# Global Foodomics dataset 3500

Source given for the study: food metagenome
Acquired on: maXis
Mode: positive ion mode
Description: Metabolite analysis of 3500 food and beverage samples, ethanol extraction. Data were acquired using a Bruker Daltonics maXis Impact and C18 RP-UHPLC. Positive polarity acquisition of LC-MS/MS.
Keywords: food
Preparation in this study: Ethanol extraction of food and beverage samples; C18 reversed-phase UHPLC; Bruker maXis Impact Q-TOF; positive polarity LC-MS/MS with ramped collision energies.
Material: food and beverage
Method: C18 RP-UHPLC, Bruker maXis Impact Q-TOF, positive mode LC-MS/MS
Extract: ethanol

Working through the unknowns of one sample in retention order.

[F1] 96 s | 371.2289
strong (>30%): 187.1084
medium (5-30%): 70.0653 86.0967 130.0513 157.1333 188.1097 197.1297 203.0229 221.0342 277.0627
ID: Low-mass fragments fit 86.0967 C5H12N+, 70.0653 C4H8N+. No confident formula. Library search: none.

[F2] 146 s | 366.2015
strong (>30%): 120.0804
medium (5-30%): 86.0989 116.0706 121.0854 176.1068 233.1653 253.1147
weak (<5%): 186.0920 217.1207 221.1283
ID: Likely formula C18H27N3O5 ([M+H]+, ion C18H28N3O5+). Class: Polypeptides. (p = 0.96).
Assigned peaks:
233.1653: C14H21N2O+
221.1283: C12H17N2O2+
176.1068: C11H14NO+
120.0804: C8H10N+
116.0706: C5H10NO2+
Ranked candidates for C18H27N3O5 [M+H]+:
Phe-Leu-Ser, CC(C)CC(NC(=O)C(N)Cc1ccccc1)C(=O)NC(CO)C(=O)O 0.07
Phe-Ile-Ser, CCC(C)C(NC(=O)C(N)Cc1ccccc1)C(=O)NC(CO)C(=O)O 0.05
not listed 0.88

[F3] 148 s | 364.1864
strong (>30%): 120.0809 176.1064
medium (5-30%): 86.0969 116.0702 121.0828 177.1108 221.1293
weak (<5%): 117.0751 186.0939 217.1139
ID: Tentatively Phe-Thr-Pro, CC(O)C(NC(=O)C(N)Cc1ccccc1)C(=O)N1CCCC1C(=O)O or a related isomer (C18H25N3O5, [M+H]+). Class: Carboxylic acids and derivatives. (p = 0.53).
Assigned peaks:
221.1293: C12H17N2O2+
176.1064: C11H14NO+
120.0809: C8H10N+
116.0702: C5H10NO2+
86.0969: C5H12N+
Ranked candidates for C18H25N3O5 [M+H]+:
Phe-Thr-Pro, CC(O)C(NC(=O)C(N)Cc1ccccc1)C(=O)N1CCCC1C(=O)O 0.53
Thr-Phe-Pro, CC(O)C(N)C(=O)NC(Cc1ccccc1)C(=O)N1CCCC1C(=O)O 0.11
not listed 0.36

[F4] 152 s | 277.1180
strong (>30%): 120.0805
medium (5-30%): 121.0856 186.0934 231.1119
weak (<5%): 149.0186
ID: Ion formula C14H17N2O4+; adduct and structure open. Class: Carboxylic acids and derivatives. (p = 0.96).
Assigned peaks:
231.1119: C13H15N2O2+ loss of CH2O2
120.0805: C8H10N+
Ranked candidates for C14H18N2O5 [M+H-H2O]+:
Glutamylphenylalanine, NC(CCC(=O)NC(Cc1ccccc1)C(=O)O)C(=O)O 0.30
not listed 0.70

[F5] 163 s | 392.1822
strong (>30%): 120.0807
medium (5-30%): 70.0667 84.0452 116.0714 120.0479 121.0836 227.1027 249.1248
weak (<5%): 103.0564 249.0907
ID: Likely Phe-Glu-Pro, NC(Cc1ccccc1)C(=O)NC(CCC(=O)O)C(=O)N1CCCC1C(=O)O or a close isomer (C19H25N3O6, [M+H]+). Class: Carboxylic acids and derivatives. (p = 0.72).
Assigned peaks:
249.1248: C13H17N2O3+
249.0907: C17H13O2+
227.1027: C10H15N2O4+
120.0807: C8H10N+
116.0714: C5H10NO2+
84.0452: C4H6NO+
Ranked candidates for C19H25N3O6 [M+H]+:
Phe-Glu-Pro, NC(Cc1ccccc1)C(=O)NC(CCC(=O)O)C(=O)N1CCCC1C(=O)O 0.72
not listed 0.28

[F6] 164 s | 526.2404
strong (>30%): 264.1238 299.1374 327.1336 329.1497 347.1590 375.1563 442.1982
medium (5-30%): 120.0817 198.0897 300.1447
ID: Tentative composition C24H36N3O10+. A better scan would help confirm this. (p = 0.67).
Assigned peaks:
442.1982: C23H28N3O6+ loss of CH8O4
375.1563: C19H23N2O6+
347.1590: C18H23N2O5+
329.1497: C18H21N2O4+
300.1447: C14H22NO6+
299.1374: C17H19N2O3+
264.1238: C14H18NO4+
198.0897: C10H14O4+•
120.0817: C8H10N+
Ranked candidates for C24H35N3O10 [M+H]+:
CC(O)C(NC(=O)C1CCCN1C(=O)C(Cc1ccccc1)NCC(=O)C(O)C(O)C(O)CO)C(=O)O (in silico) 0.10
not listed 0.90

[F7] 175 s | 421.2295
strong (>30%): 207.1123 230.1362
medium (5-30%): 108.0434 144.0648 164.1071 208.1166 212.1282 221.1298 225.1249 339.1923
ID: Low-mass fragments fit 164.1071 C10H14NO+, 144.0648 C6H10NO3+. No confident formula. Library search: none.

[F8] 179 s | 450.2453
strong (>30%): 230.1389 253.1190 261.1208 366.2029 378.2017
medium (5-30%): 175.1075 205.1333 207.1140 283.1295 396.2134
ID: Likely magnesium adduct ion: MgC18H39N4O5Cl+. (p = 0.74)

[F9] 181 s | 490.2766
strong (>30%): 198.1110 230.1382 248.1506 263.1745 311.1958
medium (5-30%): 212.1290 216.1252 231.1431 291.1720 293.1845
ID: Likely formula C22H39N3O9 ([M+H]+, ion C22H40N3O9+). Class: Carboxylic acids and derivatives. (p = 0.90).
Assigned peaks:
311.1958: C16H27N2O4+
293.1845: C16H25N2O3+
263.1745: C15H23N2O2+
248.1506: C11H22NO5+
230.1382: C11H20NO4+
216.1252: C13H16N2O+•
212.1290: C11H18NO3+

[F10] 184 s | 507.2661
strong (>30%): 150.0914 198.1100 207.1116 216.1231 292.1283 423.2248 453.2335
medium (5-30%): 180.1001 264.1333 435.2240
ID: Precursor loses 3 H2O to 453.2335. Low-mass fragments fit 150.0914 C9H12NO+. No confident formula. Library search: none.

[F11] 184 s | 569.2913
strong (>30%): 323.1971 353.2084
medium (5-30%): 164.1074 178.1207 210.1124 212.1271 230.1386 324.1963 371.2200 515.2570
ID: Tentative composition C23H42N6NaO9+. This ion alone may not settle the call. (p = 0.64).
Assigned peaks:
212.1271: C11H18NO3+
210.1124: C11H16NO3+
178.1207: C9H17NNaO+
164.1074: C10H14NO+

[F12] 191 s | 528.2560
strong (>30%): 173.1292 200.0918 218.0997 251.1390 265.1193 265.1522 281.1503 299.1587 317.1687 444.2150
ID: No confident formula. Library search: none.

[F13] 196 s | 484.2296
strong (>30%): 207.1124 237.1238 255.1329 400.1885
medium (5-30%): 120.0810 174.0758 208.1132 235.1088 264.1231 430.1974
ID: Precursor loses 3 H2O to 430.1974. Low-mass fragments fit 120.0810 C8H10N+. No confident formula. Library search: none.

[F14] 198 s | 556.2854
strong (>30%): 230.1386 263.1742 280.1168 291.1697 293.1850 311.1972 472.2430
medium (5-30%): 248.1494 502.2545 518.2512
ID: Precursor loses 3 H2O to 502.2545. No confident formula. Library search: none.

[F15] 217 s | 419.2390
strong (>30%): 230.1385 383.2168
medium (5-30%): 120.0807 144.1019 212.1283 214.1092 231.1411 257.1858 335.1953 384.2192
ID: Likely formula C19H34N2O8 ([M+H]+, ion C19H35N2O8+). Class: Carboxylic acids and derivatives. (p = 0.79).
Assigned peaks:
383.2168: C19H31N2O6+ loss of 2 H2O
335.1953: C18H27N2O4+ loss of CH8O4
257.1858: C13H25N2O3+
230.1385: C11H20NO4+
214.1092: C13H14N2O+•
212.1283: C11H18NO3+
144.1019: C7H14NO2+
120.0807: C8H10N+
